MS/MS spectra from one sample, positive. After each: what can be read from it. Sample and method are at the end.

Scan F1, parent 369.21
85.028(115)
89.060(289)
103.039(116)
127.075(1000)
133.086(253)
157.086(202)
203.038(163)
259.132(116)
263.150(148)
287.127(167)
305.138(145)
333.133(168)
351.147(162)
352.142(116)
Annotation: Low-mass fragments fit 133.086 C6H13O3+, 127.075 C7H11O2+, 103.039 C4H7O3+, 89.060 C4H9O2+, 85.028 C4H5O2+. Commonly read as 133.086 (polyethylene glycol unit), 89.060 (polyethylene glycol unit), though other structures fit. Retention 4.3 min.

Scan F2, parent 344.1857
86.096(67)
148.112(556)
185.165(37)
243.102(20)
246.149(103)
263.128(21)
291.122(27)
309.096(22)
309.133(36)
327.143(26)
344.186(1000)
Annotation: Low-mass fragments fit 148.112 C10H14N+, 86.096 C5H12N+. Retention 4.3 min.

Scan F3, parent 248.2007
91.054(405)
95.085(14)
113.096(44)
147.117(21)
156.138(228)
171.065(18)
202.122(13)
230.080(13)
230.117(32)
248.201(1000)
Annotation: Low-mass fragments fit 156.138 C9H18NO+, 147.117 C11H15+, 113.096 C7H13O+, 91.054 C7H7+. Commonly read as 91.054 (benzyl or tropylium), though other structures fit. Retention 4.3 min.

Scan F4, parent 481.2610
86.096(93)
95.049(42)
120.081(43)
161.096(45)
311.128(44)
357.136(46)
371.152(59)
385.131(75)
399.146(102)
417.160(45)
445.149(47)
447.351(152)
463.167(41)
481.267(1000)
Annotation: Low-mass fragments fit 120.081 C8H10N+, 86.096 C5H12N+. Commonly read as 120.081 (phenylalanine immonium), 86.096 (leucine or isoleucine immonium), though other structures fit. Retention 4.2 min.

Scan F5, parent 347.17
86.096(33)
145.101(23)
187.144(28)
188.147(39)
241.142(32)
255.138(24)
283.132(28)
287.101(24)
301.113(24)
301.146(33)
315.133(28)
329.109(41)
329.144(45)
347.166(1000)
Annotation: Low-mass fragments fit 145.101 C11H13+, 86.096 C5H12N+. Commonly read as 86.096 (leucine or isoleucine immonium), though other structures fit. Retention 4.3 min.

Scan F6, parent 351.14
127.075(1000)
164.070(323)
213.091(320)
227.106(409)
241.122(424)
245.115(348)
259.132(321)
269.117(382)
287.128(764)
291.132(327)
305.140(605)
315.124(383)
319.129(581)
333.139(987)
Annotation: Low-mass fragments fit 127.075 C7H11O2+. Retention 4.3 min.

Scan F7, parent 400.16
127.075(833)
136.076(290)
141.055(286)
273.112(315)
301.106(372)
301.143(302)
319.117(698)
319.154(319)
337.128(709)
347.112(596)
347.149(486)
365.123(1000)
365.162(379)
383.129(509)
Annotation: Low-mass fragments fit 141.055 C7H9O3+, 127.075 C7H11O2+. Retention 4.4 min.

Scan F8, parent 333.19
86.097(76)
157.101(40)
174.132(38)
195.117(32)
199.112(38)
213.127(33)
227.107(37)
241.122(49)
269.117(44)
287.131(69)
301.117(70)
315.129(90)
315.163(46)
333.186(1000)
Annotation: Low-mass fragments fit 157.101 C12H13+, 86.097 C5H12N+. Commonly read as 86.097 (leucine or isoleucine immonium), though other structures fit. Retention 4.3 min.

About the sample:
Source given for the study: environmental samples
Acquired on: Q Exactive
Study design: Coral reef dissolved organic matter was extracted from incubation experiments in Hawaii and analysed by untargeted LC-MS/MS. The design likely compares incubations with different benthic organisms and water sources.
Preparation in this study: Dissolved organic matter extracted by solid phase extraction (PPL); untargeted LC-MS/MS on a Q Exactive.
Sample metadata: material: coral reef dissolved organic matter (PPL extract); extract: solid phase extraction PPL; setting: coral reef incubation experiment
Project: Coral reef DOM - REACTOME Hawaii 2017
